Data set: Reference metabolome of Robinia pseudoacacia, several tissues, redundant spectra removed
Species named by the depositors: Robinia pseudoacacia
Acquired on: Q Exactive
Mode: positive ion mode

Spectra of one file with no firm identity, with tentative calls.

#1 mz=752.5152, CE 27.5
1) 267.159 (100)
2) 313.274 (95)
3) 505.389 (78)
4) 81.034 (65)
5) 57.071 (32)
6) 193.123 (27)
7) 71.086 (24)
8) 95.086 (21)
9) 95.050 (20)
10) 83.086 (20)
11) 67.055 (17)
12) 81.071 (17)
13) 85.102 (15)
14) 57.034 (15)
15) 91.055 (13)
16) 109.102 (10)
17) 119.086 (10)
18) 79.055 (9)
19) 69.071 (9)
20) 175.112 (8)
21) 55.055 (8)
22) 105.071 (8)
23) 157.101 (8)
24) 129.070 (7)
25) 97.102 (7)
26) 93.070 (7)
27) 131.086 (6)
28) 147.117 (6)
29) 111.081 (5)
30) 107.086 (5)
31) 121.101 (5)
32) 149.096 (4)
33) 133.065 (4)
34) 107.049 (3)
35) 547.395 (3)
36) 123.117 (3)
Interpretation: Formula candidates: C38H74NO13+ (70% of fragment height). Assuming C38H74NO13+: main product ions: 313.274 C19H37O3+, 267.159 C15H23O4+, 81.034 C5H5O+, 57.071 C4H9+. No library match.

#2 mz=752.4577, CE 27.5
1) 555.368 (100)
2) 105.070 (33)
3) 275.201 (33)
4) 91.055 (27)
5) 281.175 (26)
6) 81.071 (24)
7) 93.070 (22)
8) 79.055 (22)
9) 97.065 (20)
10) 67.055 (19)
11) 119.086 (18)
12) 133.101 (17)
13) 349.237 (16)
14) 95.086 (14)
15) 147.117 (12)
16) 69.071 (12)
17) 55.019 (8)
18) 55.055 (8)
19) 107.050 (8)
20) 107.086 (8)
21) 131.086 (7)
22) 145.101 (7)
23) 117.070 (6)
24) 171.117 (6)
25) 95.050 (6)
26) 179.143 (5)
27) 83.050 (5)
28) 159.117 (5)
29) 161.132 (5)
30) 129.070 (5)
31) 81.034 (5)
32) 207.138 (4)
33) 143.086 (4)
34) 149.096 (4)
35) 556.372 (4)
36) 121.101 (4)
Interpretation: Best ion formula, uncertain: C40H66NO12+. Estimated probability 0.58.

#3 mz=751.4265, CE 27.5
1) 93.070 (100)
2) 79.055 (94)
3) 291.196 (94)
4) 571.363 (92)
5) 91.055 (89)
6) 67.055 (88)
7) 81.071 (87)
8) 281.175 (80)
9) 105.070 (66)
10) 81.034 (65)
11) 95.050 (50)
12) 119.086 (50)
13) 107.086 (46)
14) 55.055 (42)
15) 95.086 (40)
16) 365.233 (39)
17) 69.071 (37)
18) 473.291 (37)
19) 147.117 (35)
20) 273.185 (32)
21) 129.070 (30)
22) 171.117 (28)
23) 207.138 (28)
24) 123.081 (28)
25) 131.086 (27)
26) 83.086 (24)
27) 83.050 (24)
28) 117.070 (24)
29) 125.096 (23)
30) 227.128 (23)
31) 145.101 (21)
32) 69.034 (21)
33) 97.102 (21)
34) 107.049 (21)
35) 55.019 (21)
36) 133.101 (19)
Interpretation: Neutral losses: C6H12O6 to 571.363. Fragments: 571.363 C34H51O7+, 291.196 C18H27O3+, 93.070 C7H9+, 91.055 C7H7+, 79.055 C6H7+, 67.055 C5H7+. Best ion formula, uncertain: C40H63O13+. Estimated probability 0.61.

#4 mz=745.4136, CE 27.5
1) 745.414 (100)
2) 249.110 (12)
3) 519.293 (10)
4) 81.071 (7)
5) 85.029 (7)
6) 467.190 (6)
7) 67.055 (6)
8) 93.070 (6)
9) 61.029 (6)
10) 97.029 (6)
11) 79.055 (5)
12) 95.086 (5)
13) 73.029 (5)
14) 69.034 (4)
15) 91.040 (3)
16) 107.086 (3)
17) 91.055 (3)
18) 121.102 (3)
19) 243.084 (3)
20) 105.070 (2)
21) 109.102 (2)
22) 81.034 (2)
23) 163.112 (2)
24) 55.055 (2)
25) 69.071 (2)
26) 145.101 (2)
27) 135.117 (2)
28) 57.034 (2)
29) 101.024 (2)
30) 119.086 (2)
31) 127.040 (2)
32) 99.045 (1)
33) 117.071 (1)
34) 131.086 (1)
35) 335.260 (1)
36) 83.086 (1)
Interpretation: Main product ions: 519.293 C27H44NaO8+, 249.110 C12H18NaO4+, 81.071 C6H9+. Likely formula C39H62O12 ([M+Na]+, ion C39H62NaO12+). Estimated probability 0.78.

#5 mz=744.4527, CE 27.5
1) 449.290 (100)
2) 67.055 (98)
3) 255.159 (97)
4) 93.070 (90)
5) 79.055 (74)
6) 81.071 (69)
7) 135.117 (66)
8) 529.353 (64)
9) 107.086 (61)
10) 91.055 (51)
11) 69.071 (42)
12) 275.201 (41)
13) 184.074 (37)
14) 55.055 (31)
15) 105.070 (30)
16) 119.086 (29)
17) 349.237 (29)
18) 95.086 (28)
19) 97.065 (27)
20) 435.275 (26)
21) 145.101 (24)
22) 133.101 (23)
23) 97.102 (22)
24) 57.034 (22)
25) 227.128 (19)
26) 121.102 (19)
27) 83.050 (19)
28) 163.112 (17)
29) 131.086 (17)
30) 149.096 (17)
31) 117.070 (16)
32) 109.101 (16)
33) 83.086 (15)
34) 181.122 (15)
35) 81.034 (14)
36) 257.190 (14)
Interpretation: Fragments with one fitting formula: 135.117 C10H15+, 119.086 C9H11+, 107.086 C8H11+, 105.070 C8H9+, 93.070 C7H9+, 91.055 C7H7+, 81.071 C6H9+, 79.055 C6H7+. Commonly read as 91.055 (benzyl or tropylium), though other structures fit. Formula: undetermined. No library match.

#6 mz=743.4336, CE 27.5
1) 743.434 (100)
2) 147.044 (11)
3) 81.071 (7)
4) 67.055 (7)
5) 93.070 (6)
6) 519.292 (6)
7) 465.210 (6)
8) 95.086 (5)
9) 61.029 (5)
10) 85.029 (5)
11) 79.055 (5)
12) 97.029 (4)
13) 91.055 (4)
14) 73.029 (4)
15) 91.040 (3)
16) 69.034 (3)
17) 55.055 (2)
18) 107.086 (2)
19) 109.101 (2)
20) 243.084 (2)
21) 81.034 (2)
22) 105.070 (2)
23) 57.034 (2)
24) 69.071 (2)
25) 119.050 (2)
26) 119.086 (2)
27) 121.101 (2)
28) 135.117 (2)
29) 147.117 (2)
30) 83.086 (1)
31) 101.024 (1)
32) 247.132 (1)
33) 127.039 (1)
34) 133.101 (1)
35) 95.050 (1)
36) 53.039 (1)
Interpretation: Fragments with one fitting formula: 97.029 C5H5O2+, 95.086 C7H11+, 93.070 C7H9+, 91.055 C7H7+, 91.040 C3H7O3+, 85.029 C4H5O2+, 81.071 C6H9+, 79.055 C6H7+. Commonly read as 91.055 (benzyl or tropylium), though other structures fit. Formula: undetermined. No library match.

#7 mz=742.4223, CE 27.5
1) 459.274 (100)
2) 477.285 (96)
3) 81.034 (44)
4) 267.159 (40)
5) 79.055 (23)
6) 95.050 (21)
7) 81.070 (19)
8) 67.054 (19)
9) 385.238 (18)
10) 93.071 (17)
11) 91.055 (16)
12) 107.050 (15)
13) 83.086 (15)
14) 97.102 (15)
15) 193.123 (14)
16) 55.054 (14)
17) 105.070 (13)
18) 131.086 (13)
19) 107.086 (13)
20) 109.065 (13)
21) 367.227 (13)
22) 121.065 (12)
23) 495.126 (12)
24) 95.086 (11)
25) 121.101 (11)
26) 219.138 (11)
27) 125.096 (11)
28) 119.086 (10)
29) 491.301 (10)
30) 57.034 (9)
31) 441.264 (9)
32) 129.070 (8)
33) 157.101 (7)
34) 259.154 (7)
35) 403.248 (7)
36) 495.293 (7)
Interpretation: Fragments with one fitting formula: 107.050 C7H7O+, 95.050 C6H7O+, 93.071 C7H9+, 91.055 C7H7+, 83.086 C6H11+, 81.070 C6H9+, 81.034 C5H5O+, 67.054 C5H7+. Commonly read as 91.055 (benzyl or tropylium), though other structures fit. Formula: undetermined. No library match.

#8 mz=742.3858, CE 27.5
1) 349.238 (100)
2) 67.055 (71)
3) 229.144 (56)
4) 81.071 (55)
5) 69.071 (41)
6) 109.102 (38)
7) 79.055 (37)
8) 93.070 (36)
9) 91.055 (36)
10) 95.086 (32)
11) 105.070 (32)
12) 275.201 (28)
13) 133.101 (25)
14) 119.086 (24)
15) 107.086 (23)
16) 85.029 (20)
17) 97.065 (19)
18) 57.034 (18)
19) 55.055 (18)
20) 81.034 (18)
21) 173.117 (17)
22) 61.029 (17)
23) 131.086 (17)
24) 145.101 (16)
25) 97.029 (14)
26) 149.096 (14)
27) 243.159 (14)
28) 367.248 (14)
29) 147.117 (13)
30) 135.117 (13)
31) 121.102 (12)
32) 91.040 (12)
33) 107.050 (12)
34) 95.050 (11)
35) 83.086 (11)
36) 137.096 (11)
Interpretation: Fragments with one fitting formula: 133.101 C10H13+, 109.102 C8H13+, 105.070 C8H9+, 95.086 C7H11+, 93.070 C7H9+, 91.055 C7H7+, 81.071 C6H9+, 79.055 C6H7+. Commonly read as 91.055 (benzyl or tropylium), though other structures fit. Formula: undetermined. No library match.

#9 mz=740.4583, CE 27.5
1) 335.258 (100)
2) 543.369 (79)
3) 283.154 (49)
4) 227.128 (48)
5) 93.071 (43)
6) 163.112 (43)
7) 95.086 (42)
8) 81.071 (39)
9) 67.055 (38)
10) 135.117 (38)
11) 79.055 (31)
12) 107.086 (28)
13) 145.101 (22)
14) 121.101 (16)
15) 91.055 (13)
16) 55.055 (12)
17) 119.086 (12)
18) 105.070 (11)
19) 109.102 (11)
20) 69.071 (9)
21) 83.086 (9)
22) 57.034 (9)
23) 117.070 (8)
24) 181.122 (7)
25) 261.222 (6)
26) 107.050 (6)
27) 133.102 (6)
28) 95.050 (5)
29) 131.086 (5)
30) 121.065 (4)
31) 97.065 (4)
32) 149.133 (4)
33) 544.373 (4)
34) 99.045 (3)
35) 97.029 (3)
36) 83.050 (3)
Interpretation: Assigned ions: 543.369 C33H51O6+, 335.258 C21H35O3+, 283.154 C15H23O5+. Best ion formula, uncertain: C39H66NO12+. Estimated probability 0.64.

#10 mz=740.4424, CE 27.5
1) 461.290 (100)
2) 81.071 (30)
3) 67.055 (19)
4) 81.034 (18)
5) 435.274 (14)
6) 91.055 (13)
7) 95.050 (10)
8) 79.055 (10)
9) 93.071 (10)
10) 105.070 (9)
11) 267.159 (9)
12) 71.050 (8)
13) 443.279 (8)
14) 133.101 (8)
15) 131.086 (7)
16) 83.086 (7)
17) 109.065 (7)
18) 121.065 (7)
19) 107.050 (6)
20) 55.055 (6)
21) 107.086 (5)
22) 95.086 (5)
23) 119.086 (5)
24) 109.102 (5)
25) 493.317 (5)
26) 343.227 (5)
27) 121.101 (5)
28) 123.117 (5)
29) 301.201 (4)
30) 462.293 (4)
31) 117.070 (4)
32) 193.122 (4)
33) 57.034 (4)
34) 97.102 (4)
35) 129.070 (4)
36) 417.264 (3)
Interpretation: Fragments with one fitting formula: 133.101 C10H13+, 131.086 C10H11+, 121.065 C8H9O+, 109.065 C7H9O+, 105.070 C8H9+, 95.050 C6H7O+, 93.071 C7H9+, 91.055 C7H7+. Formula: undetermined. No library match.

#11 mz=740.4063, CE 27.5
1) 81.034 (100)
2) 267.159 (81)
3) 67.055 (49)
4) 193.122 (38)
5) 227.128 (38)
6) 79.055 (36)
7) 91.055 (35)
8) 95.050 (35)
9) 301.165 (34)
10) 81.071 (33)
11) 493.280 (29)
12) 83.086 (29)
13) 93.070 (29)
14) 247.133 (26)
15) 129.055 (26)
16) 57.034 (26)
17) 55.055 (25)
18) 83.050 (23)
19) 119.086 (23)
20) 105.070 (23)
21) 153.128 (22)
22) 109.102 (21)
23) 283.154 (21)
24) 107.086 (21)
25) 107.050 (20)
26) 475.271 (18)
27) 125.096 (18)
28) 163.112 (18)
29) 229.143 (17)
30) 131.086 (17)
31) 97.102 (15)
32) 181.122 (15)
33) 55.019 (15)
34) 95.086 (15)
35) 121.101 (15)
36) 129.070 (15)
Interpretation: Fragments with one fitting formula: 129.055 C6H9O3+, 95.050 C6H7O+, 93.070 C7H9+, 91.055 C7H7+, 83.086 C6H11+, 81.071 C6H9+, 81.034 C5H5O+, 79.055 C6H7+. Commonly read as 91.055 (benzyl or tropylium), though other structures fit. Formula: undetermined. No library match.

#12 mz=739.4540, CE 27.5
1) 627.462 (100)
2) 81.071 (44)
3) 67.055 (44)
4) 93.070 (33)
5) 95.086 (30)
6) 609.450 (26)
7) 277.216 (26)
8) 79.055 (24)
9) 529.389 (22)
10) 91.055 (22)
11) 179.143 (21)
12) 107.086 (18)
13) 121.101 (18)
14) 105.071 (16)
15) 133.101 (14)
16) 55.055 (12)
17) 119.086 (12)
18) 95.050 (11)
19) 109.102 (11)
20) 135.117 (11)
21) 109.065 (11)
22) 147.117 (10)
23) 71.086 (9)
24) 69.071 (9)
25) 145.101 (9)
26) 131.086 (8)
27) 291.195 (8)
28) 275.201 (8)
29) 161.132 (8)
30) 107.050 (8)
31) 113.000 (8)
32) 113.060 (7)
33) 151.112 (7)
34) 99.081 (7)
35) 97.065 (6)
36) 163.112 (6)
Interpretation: Fragments with one fitting formula: 133.101 C10H13+, 121.101 C9H13+, 119.086 C9H11+, 107.086 C8H11+, 95.086 C7H11+, 93.070 C7H9+, 91.055 C7H7+, 79.055 C6H7+. Commonly read as 91.055 (benzyl or tropylium), though other structures fit. Formula: undetermined. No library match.

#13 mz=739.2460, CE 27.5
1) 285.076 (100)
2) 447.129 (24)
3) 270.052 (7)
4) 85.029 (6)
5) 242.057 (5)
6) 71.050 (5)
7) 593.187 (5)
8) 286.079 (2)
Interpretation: Fragments: 447.129 C22H23O10+, 285.076 C16H13O5+. Tentatively COc1cc(O)c2c(=O)cc(-c3ccc(OC4OC(COC5OC(C)C(O)C(O)C5O)C(O)C(O)C4OC4OC(C)C(O)C(O)C4O)cc3)oc2c1 or a related isomer (C34H42O18, [M+H]+). Estimated probability 0.52.
Ranked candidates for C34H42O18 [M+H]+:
0.30 COc1ccc(-c2cc(=O)c3c(O)cc(OC4OC(COC5OC(C)C(O)C(O)C5O)C(O)C(O)C4OC4OC(C)C(O)C(O)C4O)cc3o2)cc1
0.07 COc1cc(O)c2c(=O)cc(-c3ccc(OC4OC(COC5OC(C)C(O)C(O)C5O)C(O)C(O)C4OC4OC(C)C(O)C(O)C4O)cc3)oc2c1
0.63 none of these

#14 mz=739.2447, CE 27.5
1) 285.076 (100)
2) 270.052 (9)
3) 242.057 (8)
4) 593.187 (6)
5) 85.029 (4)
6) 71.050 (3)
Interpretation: Fragment formulas: 593.187 C28H33O14+, 285.076 C16H13O5+, 85.029 C4H5O2+. Tentatively COc1cc(O)c2c(=O)cc(-c3ccc(OC4OC(COC5OC(C)C(O)C(O)C5O)C(O)C(O)C4OC4OC(C)C(O)C(O)C4O)cc3)oc2c1 or a related isomer (C34H42O18, [M+H]+). Estimated probability 0.52.
Ranked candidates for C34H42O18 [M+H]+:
0.30 COc1ccc(-c2cc(=O)c3c(O)cc(OC4OC(COC5OC(C)C(O)C(O)C5O)C(O)C(O)C4OC4OC(C)C(O)C(O)C4O)cc3o2)cc1
0.07 COc1cc(O)c2c(=O)cc(-c3ccc(OC4OC(COC5OC(C)C(O)C(O)C5O)C(O)C(O)C4OC4OC(C)C(O)C(O)C4O)cc3)oc2c1
0.63 none of these

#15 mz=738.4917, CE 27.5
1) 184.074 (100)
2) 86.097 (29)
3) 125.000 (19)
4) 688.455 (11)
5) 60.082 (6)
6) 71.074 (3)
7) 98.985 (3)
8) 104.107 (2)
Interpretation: Formula candidates: C37H73NO11P+ (88% of fragment height); C42H69NNaO8+ (88% of fragment height). Assuming C37H73NO11P+: assigned ions: 184.074 C5H15NO4P+, 125.000 C2H6O4P+, 86.097 C5H12N+. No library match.

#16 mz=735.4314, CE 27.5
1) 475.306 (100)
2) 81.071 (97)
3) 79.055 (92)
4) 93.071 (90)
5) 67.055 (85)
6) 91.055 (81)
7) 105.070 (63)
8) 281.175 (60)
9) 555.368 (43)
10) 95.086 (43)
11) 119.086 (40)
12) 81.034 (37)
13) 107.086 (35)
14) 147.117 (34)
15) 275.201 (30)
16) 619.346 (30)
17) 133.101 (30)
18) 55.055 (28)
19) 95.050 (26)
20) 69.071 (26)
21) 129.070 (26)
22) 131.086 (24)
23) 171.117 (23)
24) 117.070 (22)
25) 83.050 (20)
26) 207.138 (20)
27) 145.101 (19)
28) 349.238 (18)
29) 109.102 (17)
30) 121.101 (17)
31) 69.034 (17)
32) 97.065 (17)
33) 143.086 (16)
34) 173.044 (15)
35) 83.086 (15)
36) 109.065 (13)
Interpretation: Neutral losses: C6H12O6 to 555.368. Fragments with one fitting formula: 147.117 C11H15+, 133.101 C10H13+, 119.086 C9H11+, 107.086 C8H11+, 105.070 C8H9+, 95.086 C7H11+, 93.071 C7H9+, 91.055 C7H7+. Commonly read as 91.055 (benzyl or tropylium), though other structures fit. Formula: undetermined. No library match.
